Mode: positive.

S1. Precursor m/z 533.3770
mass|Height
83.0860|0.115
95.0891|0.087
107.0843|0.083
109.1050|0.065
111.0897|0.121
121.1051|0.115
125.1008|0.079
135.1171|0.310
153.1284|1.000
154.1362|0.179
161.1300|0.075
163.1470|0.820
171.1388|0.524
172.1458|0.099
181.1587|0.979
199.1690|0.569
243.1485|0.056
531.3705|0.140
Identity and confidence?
[M+H]+ of C28H52O9; a weak lead is CCCCCCCCCC(CC(=O)OC(CCCCCCC)CC(=O)O)OC1OC(C)C(O)C(O)C1O or something close to it. (p = 0.52). Retention time: 5.8 min.
Annotated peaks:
- 199.1690 C12H23O2+
- 181.1587 C12H21O+
- 171.1388 C10H19O2+
- 163.1470 C12H19+
- 153.1284 C10H17O+
- 135.1171 C10H15+
- 107.0843 C8H11+
- 83.0860 C6H11+
Ranked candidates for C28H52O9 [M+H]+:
- CCCCCCCCCC(CC(=O)OC(CCCCCCC)CC(=O)O)OC1OC(C)C(O)C(O)C1O: 0.26
- CCCCCCCCCC(CC(=O)O)OC(=O)CC(CCCCCCC)OC1OC(C)C(O)C(O)C1O: 0.18
- something else: 0.56

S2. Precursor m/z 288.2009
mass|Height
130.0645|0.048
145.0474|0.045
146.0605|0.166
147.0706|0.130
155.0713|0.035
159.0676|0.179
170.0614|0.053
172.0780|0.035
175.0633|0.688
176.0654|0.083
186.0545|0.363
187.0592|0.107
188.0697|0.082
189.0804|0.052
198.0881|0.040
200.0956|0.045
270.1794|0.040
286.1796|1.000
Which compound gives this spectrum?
Likely calcium adduct ion: CaC17H30N+. (p = 0.56). Retention time: 6.2 min.

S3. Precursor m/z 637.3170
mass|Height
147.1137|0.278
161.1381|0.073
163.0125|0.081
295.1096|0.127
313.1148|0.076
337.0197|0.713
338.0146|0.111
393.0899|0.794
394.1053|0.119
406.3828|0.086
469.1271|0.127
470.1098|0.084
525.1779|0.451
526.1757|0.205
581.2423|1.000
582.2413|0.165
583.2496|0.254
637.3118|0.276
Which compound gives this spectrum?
Tentative composition C33H51O8P2+. (p = 0.58). Retention time: 6.3 min.
Annotated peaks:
- 637.3118 C33H51O8P2+ (precursor)
- 581.2423 C29H43O8P2+ loss of C4H8
- 525.1779 C25H35O8P2+ loss of C8H16
- 393.0899 C15H23O8P2+
Ranked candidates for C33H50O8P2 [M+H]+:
- CC(C)(C)c1ccc(OP2(=O)OCC3(CO2)COP(=O)(Oc2ccc(C(C)(C)C)cc2C(C)(C)C)OC3)c(C(C)(C)C)c1: 0.47
- something else: 0.53

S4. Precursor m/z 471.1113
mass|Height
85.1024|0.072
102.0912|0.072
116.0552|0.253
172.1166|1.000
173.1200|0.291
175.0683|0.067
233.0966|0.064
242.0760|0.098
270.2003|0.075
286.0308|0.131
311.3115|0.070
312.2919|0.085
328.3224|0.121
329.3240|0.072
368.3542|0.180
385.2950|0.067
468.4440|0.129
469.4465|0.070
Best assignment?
Tentative composition C26H16N4NaO4+. Another ion of the same compound would help confirm this. Retention time: 6.8 min.

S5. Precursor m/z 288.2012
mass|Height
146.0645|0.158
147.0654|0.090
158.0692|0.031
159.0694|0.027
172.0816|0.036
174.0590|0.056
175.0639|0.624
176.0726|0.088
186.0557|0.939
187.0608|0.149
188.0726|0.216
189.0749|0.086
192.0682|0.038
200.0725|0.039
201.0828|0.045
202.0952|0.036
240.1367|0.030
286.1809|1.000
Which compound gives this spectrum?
Likely calcium adduct ion: CaC17H30N+. (p = 0.56). Retention time: 6.9 min.

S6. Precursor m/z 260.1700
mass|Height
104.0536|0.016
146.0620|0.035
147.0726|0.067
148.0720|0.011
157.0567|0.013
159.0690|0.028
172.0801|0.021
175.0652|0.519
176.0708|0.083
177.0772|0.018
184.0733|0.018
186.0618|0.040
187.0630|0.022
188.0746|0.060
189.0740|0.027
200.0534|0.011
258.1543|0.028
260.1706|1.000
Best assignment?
Likely calcium adduct ion: CaC15H26N+. A better scan would help confirm this. (p = 0.73). Retention time: 7.8 min.

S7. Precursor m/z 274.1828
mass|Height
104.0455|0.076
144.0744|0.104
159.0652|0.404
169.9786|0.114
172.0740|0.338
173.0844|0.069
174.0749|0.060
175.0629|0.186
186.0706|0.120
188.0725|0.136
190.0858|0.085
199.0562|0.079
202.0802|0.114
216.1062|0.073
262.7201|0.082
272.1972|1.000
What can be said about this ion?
Tentative composition C17H24NO2+. A better scan would help confirm this. Much of the strong signal is not assigned to this ion. Retention time: 8.0 min.

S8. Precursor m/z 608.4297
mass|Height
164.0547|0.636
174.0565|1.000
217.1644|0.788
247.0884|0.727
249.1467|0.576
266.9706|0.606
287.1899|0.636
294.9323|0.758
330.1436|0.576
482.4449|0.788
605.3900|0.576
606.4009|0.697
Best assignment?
A weak lead: PC 23:0, C31H62NO8P, [M+H]+. A better scan would help confirm this. (p = 0.66). Retention time: 8.0 min.
Annotated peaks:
- 249.1467 C15H21O3+
- 174.0565 C10H8NO2+
- 164.0547 C5H10NO5+

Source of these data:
Organism or sample type: Pseudomonas aeruginosa
Mass spectrometer: microTOF LC
Study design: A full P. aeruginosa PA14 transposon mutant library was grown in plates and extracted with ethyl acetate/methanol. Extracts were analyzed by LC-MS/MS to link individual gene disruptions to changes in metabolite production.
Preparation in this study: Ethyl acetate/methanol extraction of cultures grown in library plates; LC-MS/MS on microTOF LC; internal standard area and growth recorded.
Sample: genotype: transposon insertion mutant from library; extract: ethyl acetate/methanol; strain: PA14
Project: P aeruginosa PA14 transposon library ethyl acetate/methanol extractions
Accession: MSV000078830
